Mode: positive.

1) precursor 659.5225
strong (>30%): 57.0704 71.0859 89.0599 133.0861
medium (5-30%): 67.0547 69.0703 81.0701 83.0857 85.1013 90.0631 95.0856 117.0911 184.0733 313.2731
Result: Best ion formula, uncertain: C39H72NaO6+. Eluted at 5.7 min.
Peak formulas, by exact mass: 313.2731 = C19H37O3+; 184.0733 = C9H12O4+•; 117.0911 = C6H13O2+; 95.0856 = C7H11+; 85.1013 = C6H13+; 83.0857 = C6H11+; 81.0701 = C6H9+; 71.0859 = C5H11+; 69.0703 = C5H9+; 67.0547 = C5H7+; 57.0704 = C4H9+

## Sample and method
Species: Mus musculus
MS platform: Q Exactive
Study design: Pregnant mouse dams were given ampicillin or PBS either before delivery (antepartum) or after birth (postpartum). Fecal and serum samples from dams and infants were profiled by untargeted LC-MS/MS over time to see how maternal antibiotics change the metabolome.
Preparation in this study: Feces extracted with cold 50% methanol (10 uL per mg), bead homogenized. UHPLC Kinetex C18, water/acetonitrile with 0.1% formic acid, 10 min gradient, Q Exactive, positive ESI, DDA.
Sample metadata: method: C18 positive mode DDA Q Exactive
Data set: Maternal Infant Mouse Antibiotics
Keywords: antibiotics, milk
Repository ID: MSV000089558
